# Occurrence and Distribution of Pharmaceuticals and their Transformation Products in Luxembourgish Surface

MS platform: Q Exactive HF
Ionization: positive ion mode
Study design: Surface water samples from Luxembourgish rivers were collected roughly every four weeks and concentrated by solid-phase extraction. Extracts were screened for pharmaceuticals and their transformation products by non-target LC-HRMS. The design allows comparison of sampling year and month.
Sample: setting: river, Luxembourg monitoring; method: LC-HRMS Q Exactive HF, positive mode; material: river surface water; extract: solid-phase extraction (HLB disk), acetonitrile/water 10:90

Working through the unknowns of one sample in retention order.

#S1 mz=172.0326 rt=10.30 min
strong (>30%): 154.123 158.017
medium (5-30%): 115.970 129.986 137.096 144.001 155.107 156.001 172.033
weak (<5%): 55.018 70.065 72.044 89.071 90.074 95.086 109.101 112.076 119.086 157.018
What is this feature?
Not annotated.

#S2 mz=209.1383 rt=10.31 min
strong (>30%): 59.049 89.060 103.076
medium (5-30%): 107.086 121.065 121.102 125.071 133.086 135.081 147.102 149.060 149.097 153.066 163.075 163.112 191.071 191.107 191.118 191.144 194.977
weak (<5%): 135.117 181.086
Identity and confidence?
Tentative formulas, best first: C9H21O5+ 0.66. Top candidate: [M+H]+ of C9H20O5. If C9H21O5+: main product ions: 147.102 C7H15O3+, 133.086 C6H13O3+, 121.065 C8H9O+, 107.086 C8H11+, 103.076 C5H11O2+, 89.060 C4H9O2+, 59.049 C3H7O+.

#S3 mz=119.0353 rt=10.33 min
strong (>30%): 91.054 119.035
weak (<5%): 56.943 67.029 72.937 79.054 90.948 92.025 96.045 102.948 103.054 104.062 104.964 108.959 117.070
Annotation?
Tentative composition C5H3N4+. This spectrum alone may not be enough to confirm it.

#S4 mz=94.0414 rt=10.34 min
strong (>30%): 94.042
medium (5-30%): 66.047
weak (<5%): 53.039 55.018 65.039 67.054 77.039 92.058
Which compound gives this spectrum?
Mass differences fit CO to 66.047. By mass alone: 77.039 C6H5+, 65.039 C5H5+, 53.039 C4H5+.

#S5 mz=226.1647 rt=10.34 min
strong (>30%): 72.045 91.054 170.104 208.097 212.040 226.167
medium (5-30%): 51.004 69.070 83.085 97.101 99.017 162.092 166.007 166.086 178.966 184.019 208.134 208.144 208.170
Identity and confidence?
Tentative composition C9H24NO5+. A better scan would help confirm this.

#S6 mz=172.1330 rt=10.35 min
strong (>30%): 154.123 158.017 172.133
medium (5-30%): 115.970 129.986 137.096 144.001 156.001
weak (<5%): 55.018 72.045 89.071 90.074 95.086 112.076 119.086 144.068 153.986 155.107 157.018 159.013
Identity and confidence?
Composition C9H18NO2+; not identified further.

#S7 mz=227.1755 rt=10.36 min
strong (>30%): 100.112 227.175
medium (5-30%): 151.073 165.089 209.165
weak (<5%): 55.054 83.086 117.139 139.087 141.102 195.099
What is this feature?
[M+H]+ of C12H22N2O2; best candidate, uncertain: 1,8-diazacyclotetradecane-2,7-dione, O=C1CCCCC(=O)NCCCCCCN1.
Possible structures for C12H22N2O2 [M+H]+ (probability): 1,8-diazacyclotetradecane-2,7-dione, O=C1CCCCC(=O)NCCCCCCN1 0.61 | other 0.39
Peak formulas, by exact mass: 227.175 = precursor | 209.165 = C12H21N2O+ | 100.112 = C6H14N+

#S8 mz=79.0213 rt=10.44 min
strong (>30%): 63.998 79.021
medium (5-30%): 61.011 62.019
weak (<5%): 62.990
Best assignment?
Best structure, with high confidence: Dimethyl sulfoxide, C[S+](C)[O-] (C2H6OS, [M+H]+).
Possible structures for C2H6OS [M+H]+ (probability): Dimethyl sulfoxide, C[S+](C)[O-] 0.90 | other 0.10
Peak formulas, by exact mass: 79.021 = precursor | 61.011 = C2H5S+

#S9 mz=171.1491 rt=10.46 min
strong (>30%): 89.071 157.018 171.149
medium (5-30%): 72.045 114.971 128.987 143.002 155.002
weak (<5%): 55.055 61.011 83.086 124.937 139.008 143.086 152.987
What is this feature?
Tentative composition C9H19N2O+.

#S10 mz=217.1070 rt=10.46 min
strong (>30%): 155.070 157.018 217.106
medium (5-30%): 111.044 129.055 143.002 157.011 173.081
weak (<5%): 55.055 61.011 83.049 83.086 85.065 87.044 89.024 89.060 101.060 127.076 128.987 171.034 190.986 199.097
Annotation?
Ion C10H17O5+, likely [M+H]+ of C10H16O5; structure open. A better scan would help confirm this.
Possible structures (probability): Lactone G (AA-DEG), O=C1CCCCC(=O)OCCOCCO1 as [M+H]+ 0.17 | bis(2-hydroxyethyl) hexanedioate, O=C(CCCCC(=O)OCCO)OCCO as [M+H-H2O]+ 0.05 | other 0.78
Peak formulas, by exact mass: 217.106 = precursor | 173.081 = C8H13O4+ | 155.070 = C8H11O3+ | 129.055 = C6H9O3+ | 127.076 = C7H11O2+ | 111.044 = C6H7O2+ | 87.044 = C4H7O2+ | 83.086 = C6H11+ | 83.049 = C5H7O+

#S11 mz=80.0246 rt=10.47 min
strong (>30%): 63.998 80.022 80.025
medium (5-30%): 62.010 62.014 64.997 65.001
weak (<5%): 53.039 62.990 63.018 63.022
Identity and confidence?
Composition C2H7OS+; not identified further. The selected precursor is its M+1 isotope peak.

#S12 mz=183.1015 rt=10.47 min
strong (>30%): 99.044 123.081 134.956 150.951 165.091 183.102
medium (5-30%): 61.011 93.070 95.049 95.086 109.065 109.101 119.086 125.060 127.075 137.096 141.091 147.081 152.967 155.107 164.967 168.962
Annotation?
Ion C10H15O3+, likely [M+H]+ of C10H14O3; structure open.
Peak formulas, by exact mass: 183.102 = precursor | 165.091 = C10H13O2+ | 155.107 = C9H15O2+ | 147.081 = C10H11O+ | 141.091 = C8H13O2+ | 137.096 = C9H13O+ | 127.075 = C7H11O2+ | 125.060 = C7H9O2+ | 123.081 = C8H11O+ | 119.086 = C9H11+ | 109.101 = C8H13+ | 109.065 = C7H9O+ | 99.044 = C5H7O2+ | 95.086 = C7H11+ | 95.049 = C6H7O+ | 93.070 = C7H9+

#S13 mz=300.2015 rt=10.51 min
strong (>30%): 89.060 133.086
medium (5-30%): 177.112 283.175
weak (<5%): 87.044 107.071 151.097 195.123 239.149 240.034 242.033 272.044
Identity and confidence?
[M+NH4]+ of C12H26O7, probably Hexaethylene glycol, OCCOCCOCCOCCOCCOCCO.
Possible structures for C12H26O7 [M+NH4]+ (probability): Hexaethylene glycol, OCCOCCOCCOCCOCCOCCO 0.80 | other 0.20
Peak formulas, by exact mass: 283.175 = C12H27O7+ | 133.086 = C6H13O3+ | 89.060 = C4H9O2+

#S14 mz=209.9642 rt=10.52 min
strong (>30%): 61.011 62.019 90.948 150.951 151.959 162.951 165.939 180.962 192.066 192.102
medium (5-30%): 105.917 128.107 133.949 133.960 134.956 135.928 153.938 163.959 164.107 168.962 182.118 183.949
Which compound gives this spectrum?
Likely inorganic or metal-containing ion.

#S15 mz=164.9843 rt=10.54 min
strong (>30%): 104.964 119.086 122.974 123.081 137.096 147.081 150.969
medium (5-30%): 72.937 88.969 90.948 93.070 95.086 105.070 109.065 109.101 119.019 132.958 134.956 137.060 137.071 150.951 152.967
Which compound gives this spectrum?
Reads as iron adduct ion (FeC3H9O4+). A better scan would help confirm this.
